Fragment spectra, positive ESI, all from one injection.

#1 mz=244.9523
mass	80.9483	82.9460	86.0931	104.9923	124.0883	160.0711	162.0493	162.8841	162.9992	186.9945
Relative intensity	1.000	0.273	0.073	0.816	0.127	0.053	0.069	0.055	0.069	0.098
Reads as inorganic or metal-containing ion. RT = 759 s

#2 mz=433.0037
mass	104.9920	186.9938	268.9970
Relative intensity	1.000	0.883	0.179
Reads as salt cluster ion (C10H15O10Na6+). RT = 761 s

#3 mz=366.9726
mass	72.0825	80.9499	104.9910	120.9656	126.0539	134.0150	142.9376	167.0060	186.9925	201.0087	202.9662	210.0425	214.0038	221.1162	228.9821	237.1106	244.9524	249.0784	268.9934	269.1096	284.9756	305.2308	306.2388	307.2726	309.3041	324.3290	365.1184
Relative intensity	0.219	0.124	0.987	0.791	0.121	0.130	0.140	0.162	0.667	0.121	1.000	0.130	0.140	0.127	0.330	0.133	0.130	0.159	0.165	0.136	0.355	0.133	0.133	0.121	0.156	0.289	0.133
Reads as salt cluster ion (C6H12O10PNa4+). This scan alone may not settle the call. RT = 770 s

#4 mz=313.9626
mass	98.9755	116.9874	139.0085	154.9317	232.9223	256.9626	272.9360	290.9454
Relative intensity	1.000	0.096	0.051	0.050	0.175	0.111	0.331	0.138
Reads as inorganic or metal-containing ion. RT = 823 s

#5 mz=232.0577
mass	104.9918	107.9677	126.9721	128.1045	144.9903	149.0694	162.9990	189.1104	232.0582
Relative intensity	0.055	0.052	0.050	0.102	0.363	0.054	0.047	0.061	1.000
Formula candidates: C5H15NO7P+ 0.10. RT = 752 s

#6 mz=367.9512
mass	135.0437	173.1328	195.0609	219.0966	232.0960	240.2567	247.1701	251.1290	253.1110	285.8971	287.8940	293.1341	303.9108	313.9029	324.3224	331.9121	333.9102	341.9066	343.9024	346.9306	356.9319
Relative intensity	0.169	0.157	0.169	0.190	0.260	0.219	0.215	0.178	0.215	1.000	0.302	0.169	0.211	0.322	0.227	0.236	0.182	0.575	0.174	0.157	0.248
Reads as inorganic or metal-containing ion. This scan alone may not settle the call. RT = 701 s

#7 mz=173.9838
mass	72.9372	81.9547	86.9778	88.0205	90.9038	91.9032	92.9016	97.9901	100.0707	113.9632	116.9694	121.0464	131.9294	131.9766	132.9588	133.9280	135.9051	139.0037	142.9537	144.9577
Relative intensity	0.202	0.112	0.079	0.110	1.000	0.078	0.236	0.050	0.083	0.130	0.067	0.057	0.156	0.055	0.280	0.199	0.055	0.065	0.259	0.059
Reads as inorganic or metal-containing ion. RT = 824 s

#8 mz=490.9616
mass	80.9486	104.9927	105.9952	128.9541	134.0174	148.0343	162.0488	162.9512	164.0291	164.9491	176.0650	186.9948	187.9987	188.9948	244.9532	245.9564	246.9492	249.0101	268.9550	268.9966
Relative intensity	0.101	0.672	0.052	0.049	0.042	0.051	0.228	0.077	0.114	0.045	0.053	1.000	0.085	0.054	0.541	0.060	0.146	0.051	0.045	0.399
Reads as salt cluster ion (C10H15O10ClNa7+). RT = 769 s

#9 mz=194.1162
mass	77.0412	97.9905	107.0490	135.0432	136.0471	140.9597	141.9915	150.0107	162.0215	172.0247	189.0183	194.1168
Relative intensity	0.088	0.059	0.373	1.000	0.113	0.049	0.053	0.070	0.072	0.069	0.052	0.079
Ion formula probably C11H16NO2+. The call may need more than this one scan. RT = 801 s.
Peak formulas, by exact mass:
- 107.0490: C7H7O+ (loss of C4H9NO)
- 135.0432: C8H7O2+ (loss of C3H9N)
- 194.1168: C11H16NO2+ (precursor)

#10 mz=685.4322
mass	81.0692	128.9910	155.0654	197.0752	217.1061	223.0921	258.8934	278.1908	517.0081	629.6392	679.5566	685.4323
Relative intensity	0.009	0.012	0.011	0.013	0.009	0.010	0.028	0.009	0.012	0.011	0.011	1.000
Composition C42H63NaO4P+; not identified further. Another ion of the same compound would help confirm this. RT = 723 s

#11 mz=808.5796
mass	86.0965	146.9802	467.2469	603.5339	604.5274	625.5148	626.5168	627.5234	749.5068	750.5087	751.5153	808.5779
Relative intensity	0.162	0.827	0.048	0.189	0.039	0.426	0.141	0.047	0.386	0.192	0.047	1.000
Composition C44H84NNaO8P+; not identified further. RT = 771 s.
Peak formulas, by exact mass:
- 86.0965: C5H12N+
- 146.9802: C2H5NaO4P+
- 749.5068: C41H75NaO8P+ (loss of C3H9N)
- 808.5779: C44H84NNaO8P+ (precursor)

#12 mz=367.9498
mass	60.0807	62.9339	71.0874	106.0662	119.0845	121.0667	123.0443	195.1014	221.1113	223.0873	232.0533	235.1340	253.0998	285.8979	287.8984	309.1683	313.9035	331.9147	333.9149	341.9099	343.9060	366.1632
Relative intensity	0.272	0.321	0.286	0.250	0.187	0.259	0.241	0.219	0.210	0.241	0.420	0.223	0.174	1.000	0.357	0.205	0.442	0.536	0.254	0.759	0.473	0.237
Reads as inorganic or metal-containing ion. This scan alone may not settle the call. RT = 747 s

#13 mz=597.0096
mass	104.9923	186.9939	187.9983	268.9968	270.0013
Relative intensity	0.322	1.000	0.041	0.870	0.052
Reads as salt cluster ion (C14H21O14Na8+). RT = 765 s

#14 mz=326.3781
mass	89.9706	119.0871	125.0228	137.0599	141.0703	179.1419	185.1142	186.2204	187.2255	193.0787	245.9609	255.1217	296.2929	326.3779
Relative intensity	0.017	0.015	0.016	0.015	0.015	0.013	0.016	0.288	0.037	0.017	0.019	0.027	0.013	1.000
Tentatively Didecyl-dimethylammonium, CCCCCCCCCC[N+](C)(C)CCCCCCCCCC or a related isomer (C22H48N, [M]+). Class: Organonitrogen compounds. This scan alone may not settle the call. RT = 736 s.
Peak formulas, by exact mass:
- 186.2204: C12H28N+
- 326.3779: C22H48N+ (precursor)
Chance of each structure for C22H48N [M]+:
- Didecyl-dimethylammonium, CCCCCCCCCC[N+](C)(C)CCCCCCCCCC 55%
- something else 45%

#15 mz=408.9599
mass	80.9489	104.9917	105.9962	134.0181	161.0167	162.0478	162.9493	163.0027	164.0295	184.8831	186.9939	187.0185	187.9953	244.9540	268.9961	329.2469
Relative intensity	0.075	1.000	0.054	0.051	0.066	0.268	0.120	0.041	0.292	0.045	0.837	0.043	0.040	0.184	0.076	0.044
Reads as salt cluster ion (C8H12O8ClNa6+). RT = 769 s

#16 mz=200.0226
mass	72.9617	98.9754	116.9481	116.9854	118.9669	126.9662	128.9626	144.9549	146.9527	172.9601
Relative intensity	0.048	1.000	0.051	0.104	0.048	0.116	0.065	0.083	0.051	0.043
Reads as inorganic or metal-containing ion. RT = 804 s

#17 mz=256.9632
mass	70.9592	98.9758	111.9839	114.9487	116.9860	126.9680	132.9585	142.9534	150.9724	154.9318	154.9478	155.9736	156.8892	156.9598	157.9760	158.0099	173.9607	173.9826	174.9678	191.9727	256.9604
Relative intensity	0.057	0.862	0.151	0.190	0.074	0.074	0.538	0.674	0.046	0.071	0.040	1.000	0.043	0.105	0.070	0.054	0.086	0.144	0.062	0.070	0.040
Reads as inorganic or metal-containing ion. RT = 820 s

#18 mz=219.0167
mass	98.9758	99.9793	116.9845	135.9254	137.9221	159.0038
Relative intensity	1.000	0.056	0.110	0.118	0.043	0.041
Reads as inorganic or metal-containing ion. RT = 818 s

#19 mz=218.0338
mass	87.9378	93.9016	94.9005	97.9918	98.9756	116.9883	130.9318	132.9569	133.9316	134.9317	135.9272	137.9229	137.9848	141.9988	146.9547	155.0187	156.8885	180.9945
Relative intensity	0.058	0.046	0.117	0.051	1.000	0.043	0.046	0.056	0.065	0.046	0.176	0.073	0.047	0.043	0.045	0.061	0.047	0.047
Reads as inorganic or metal-containing ion. RT = 810 s

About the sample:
Species: Pseudomonas aeruginosa
MS platform: impact
Study design: Pseudomonas aeruginosa PAO1 was grown statically for 72 h in nine artificial sputum media formulations and LB to compare secondary metabolite production. Each medium had growth wells and cell-free control wells. A follow-up compared SCFM1 with SCFM1 plus porcine gastric mucin.
Sample: porcine gastric mucin % w/v: 0.5; strain: PAO1; time: 72 h; setting: static 24-well plate, 37 C; medium: SCFM2 artificial sputum medium
Study: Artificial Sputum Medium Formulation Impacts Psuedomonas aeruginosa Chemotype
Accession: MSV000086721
